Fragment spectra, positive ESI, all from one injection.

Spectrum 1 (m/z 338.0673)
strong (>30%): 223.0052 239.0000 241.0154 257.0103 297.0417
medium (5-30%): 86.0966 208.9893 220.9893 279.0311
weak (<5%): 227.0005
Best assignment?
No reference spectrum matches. Tentative formulas, best first: C18H13ClN3O2+, score 0.39. Small ions: 86.0966 C5H12N+. RT 3.0 min.

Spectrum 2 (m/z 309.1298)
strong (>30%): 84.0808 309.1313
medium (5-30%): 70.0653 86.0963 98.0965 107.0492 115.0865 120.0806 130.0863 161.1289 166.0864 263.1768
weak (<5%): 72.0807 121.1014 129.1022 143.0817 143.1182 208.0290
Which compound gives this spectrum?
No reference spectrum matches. Tentative formulas, best first: C12H17N6O4+, score 0.31. Small ions: 161.1289 C7H17N2O2+, 143.1182 C7H15N2O+, 143.0817 C6H11N2O2+, 130.0863 C6H12NO2+, 129.1022 C6H13N2O+, 121.1014 C9H13+, 115.0865 C5H11N2O+, 107.0492 C7H7O+, 98.0965 C6H12N+, 86.0963 C5H12N+, 84.0808 C5H10N+, 72.0807 C4H10N+, 70.0653 C4H8N+. RT 2.8 min.

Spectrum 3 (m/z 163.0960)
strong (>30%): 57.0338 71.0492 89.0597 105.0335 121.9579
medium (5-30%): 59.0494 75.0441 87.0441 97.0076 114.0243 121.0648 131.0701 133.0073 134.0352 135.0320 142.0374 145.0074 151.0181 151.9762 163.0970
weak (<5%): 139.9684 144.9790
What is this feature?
Ion formula C7H15O4+; adduct and structure open. This ion alone may not settle the call. (p = 0.95). RT 1.5 min.
Fragment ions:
57.0338: C3H5O+
59.0494: C3H7O+
71.0492: C4H7O+ (loss of C3H8O3)
75.0441: C3H7O2+ (loss of C4H8O2)
87.0441: C4H7O2+ (loss of C3H8O2)
89.0597: C4H9O2+ (loss of C3H6O2)
131.0701: C6H11O3+ (loss of CH4O)
163.0970: C7H15O4+ precursor

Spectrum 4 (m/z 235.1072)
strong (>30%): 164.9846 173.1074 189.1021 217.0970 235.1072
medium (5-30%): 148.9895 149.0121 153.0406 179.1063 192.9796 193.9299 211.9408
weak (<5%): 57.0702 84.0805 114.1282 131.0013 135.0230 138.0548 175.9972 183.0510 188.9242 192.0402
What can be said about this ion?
C12H15N2O3+; most likely C12H14N2O3 as [M+H]+. No structure assigned. RT 2.2 min.

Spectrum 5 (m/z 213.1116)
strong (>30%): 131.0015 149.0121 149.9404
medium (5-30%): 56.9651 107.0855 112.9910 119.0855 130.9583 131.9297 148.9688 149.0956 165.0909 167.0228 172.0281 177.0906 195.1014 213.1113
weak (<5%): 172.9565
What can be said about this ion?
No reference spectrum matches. No formula scored well. Losses from the precursor: H2O to 195.1014. Small ions: 149.0956 C10H13O+, 119.0855 C9H11+, 107.0855 C8H11+. RT 2.9 min.

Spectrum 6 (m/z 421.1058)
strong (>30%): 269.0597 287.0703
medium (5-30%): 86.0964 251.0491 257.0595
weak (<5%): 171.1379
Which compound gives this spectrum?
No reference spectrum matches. Tentative formulas, best first: C19H21N2O7S+, score 0.13; C24H19N2NaO2P+, score 0.10. Small ions: 86.0964 C5H12N+. RT 3.2 min.

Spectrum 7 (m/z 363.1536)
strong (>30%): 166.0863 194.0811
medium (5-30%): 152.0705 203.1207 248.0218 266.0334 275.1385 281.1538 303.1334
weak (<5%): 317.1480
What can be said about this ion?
Ion formula probably C18H23N2O6+. (p = 0.50). RT 3.4 min.
Fragment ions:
152.0705: C8H10NO2+
166.0863: C9H12NO2+
194.0811: C10H12NO3+
275.1385: C15H19N2O3+ (loss of C3H4O3)
303.1334: C16H19N2O4+ (loss of C2H4O2)

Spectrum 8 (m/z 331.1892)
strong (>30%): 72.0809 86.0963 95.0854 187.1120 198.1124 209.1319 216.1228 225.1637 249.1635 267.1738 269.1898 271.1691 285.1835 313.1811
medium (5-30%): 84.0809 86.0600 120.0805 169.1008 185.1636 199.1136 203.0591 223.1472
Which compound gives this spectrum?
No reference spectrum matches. No formula scored well. Losses from the precursor: C2H4O2 to 271.1691, CH2O2 + H2O to 267.1738. Small ions: 169.1008 C13H13+, 120.0805 C8H10N+, 95.0854 C7H11+, 86.0963 C5H12N+, 86.0600 C4H8NO+, 84.0809 C5H10N+, 72.0809 C4H10N+. RT 3.1 min.

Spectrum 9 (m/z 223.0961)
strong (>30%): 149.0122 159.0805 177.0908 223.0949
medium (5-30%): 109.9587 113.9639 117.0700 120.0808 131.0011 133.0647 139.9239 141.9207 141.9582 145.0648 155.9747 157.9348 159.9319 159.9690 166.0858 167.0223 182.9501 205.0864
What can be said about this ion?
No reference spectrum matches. No formula scored well. Losses from the precursor: H2O to 205.0864, CH2O2 to 177.0908, CH2O2 + H2O to 159.0805. Small ions: 120.0808 C8H10N+, 117.0700 C9H9+. RT 2.7 min.

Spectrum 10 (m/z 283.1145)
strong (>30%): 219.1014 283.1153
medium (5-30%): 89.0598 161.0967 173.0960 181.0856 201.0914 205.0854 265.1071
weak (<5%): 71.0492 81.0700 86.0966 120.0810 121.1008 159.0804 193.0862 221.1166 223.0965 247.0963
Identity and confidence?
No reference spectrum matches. No formula scored well. Small ions: 89.0598 C4H9O2+, 81.0700 C6H9+. RT 2.8 min.

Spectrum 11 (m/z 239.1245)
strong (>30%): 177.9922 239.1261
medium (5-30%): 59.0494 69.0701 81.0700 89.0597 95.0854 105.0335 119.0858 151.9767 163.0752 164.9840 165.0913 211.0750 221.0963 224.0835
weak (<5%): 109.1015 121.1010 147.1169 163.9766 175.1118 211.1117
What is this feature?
Ion formula probably C11H20NaO4+. The call may need more than this one scan. RT 3.5 min.

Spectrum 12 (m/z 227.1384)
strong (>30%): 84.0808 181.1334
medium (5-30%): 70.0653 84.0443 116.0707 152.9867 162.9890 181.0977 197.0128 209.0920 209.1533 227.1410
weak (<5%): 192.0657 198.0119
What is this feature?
C11H19N2O3+; most likely C11H18N2O3 as [M+H]+. No structure assigned. Likely class: Carboxylic acids and derivatives. (p = 0.86). RT 2.3 min.
Fragment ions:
70.0653: C4H8N+
84.0443: C4H6NO+
84.0808: C5H10N+
116.0707: C5H10NO2+
181.0977: C9H13N2O2+ (loss of C2H6O)
181.1334: C10H17N2O+ (loss of CH2O2)
227.1410: C11H19N2O3+ precursor

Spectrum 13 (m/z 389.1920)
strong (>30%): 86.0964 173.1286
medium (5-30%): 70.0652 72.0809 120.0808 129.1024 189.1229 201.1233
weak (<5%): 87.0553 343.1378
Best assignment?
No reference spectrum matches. Tentative formulas, best first: C18H25N6O4+, score 0.55. Top candidate: [M+H]+ of C18H24N6O4. Assuming C18H25N6O4+: main product ions: 201.1233 C9H17N2O3+, 189.1229 C8H17N2O3+, 173.1286 C8H17N2O2+, 129.1024 C6H13N2O+, 120.0808 C8H10N+, 87.0553 C3H7N2O+, 86.0964 C5H12N+, 72.0809 C4H10N+, 70.0652 C4H8N+. RT 3.2 min.

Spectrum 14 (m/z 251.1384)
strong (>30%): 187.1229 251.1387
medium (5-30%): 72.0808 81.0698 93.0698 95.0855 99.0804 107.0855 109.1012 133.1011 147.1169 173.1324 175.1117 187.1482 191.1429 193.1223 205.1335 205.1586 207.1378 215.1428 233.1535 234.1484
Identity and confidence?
Ion formula probably C13H19N2O3+. Likely class: Diazines. (p = 0.84). RT 3.1 min.
Fragment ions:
72.0808: C4H10N+
81.0698: C6H9+
93.0698: C7H9+
95.0855: C7H11+
99.0804: C6H11O+
107.0855: C8H11+
109.1012: C8H13+
133.1011: C10H13+
147.1169: C11H15+
175.1117: C12H15O+ (loss of CH4N2O2)
187.1229: C12H15N2+ (loss of CH2O2 + H2O)
193.1223: C12H17O2+ (loss of CH2N2O)
205.1335: C12H17N2O+ (loss of CH2O2)
251.1387: C13H19N2O3+ precursor
Structure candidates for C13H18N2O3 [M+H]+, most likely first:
Heptabarb, CCC1(C2=CCCCCC2)C(=O)NC(=O)NC1=O: 46%
not listed: 54%

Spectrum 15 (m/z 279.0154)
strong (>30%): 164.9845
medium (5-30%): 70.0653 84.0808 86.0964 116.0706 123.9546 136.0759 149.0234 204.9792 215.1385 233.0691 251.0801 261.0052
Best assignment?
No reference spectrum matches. Tentative formulas, best first: C12H8ClN2O4+, score 0.44. Small ions: 70.0653 C4H8N+. RT 2.3 min.

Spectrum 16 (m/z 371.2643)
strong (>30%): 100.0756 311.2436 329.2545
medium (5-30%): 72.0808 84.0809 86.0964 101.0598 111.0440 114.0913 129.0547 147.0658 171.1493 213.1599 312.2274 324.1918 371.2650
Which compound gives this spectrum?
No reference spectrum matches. Tentative formulas, best first: C18H35N4O4+, score 0.83. Top candidate: [M+H]+ of C18H34N4O4. Assuming C18H35N4O4+: assigned ions: 329.2545 C16H33N4O3+, 312.2274 C16H30N3O3+, 311.2436 C16H31N4O2+, 213.1599 C11H21N2O2+, 171.1493 C9H19N2O+, 129.0547 C6H9O3+, 114.0913 C6H12NO+, 111.0440 C6H7O2+, 101.0598 C5H9O2+, 100.0756 C5H10NO+, 86.0964 C5H12N+, 84.0809 C5H10N+, 72.0808 C4H10N+. Losses from the precursor: C2H2O to 329.2545, C2H4O2 to 311.2436. RT 2.8 min.

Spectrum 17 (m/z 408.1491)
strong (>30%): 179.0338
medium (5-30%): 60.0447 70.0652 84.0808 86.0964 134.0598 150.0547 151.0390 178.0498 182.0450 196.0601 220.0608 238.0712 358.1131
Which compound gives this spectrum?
C16H26NO11+; most likely C16H25NO11 as [M+H]+. No structure assigned. Likely class: Organooxygen compounds. (p = 0.90). RT 2.6 min.
Fragment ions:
60.0447: C2H6NO+
70.0652: C4H8N+
84.0808: C5H10N+
86.0964: C5H12N+
134.0598: C8H8NO+
150.0547: C8H8NO2+
151.0390: C8H7O3+
178.0498: C9H8NO3+
179.0338: C9H7O4+
182.0450: C8H8NO4+
196.0601: C9H10NO4+
220.0608: C11H10NO4+
358.1131: C15H20NO9+ (loss of CH6O2)
Structure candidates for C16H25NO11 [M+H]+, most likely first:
COC1(C(=O)O)CC(O)C(NC(C)=O)C(C(OC(C)=O)C(O)COC(C)=O)O1 (in silico): 8%
COC1(C(=O)O)CC(OC(C)=O)C(NC(C)=O)C(C(O)C(O)COC(C)=O)O1: 4%
not listed: 88%

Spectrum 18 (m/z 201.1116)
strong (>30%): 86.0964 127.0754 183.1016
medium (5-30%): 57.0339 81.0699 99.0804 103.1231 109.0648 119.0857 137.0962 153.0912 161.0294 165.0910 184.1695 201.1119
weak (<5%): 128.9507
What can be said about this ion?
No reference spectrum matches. No formula scored well. Losses from the precursor: H2O to 183.1016, 2 H2O to 165.0910. Small ions: 153.0912 C9H13O2+, 137.0962 C9H13O+, 127.0754 C7H11O2+, 109.0648 C7H9O+, 99.0804 C6H11O+, 81.0699 C6H9+, 57.0339 C3H5O+. RT 3.2 min.

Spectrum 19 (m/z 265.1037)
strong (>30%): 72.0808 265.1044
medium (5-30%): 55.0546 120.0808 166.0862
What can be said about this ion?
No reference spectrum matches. No formula scored well. Small ions: 72.0808 C4H10N+, 55.0546 C4H7+. RT 2.9 min.

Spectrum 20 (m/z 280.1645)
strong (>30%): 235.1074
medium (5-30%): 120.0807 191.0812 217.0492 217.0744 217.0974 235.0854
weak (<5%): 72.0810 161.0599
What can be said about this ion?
Ion formula probably C14H22N3O3+. (p = 0.60). RT 3.6 min.
Fragment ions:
72.0810: C4H10N+
120.0807: C8H10N+
161.0599: C10H9O2+
191.0812: C10H11N2O2+ (loss of C4H11NO)
217.0974: C12H13N2O2+ (loss of C2H9NO)
235.1074: C12H15N2O3+ (loss of C2H7N)

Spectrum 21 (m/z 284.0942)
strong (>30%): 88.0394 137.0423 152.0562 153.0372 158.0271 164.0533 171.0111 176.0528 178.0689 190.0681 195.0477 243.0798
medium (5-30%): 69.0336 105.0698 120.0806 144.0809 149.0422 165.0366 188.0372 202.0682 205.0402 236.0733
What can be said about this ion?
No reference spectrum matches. Tentative formulas, best first: C13H18NO4S+, score 0.73. Assuming C13H18NO4S+: main product ions: 236.0733 C12H14NO2S+, 202.0682 C12H12NS+, 195.0477 C10H11O2S+, 190.0681 C11H12NS+, 188.0372 C7H10NO3S+, 178.0689 C10H12NS+, 176.0528 C10H10NS+, 171.0111 C7H7O3S+, 165.0366 C9H9OS+, 164.0533 C9H10NS+, 158.0271 C6H8NO2S+, 153.0372 C8H9OS+, 149.0422 C9H9S+, 144.0809 C10H10N+, 137.0423 C8H9S+, 120.0806 C8H10N+, 105.0698 C8H9+, 88.0394 C3H6NO2+, 69.0336 C4H5O+. RT 3.2 min.

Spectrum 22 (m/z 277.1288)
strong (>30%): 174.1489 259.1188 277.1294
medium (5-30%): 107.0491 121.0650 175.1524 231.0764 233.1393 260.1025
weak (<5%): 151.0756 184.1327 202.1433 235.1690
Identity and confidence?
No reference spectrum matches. No formula scored well. Losses from the precursor: H2O to 259.1188, CO2 to 233.1393. RT 2.8 min.

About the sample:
Sample origin: Mandrillus sphinx
Mass spectrometer: Q Exactive
Preparation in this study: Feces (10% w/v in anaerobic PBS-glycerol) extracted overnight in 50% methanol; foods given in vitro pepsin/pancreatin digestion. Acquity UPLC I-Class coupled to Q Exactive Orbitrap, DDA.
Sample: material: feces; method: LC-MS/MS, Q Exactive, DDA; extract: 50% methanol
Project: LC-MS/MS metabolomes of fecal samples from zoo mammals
Keywords: Feces
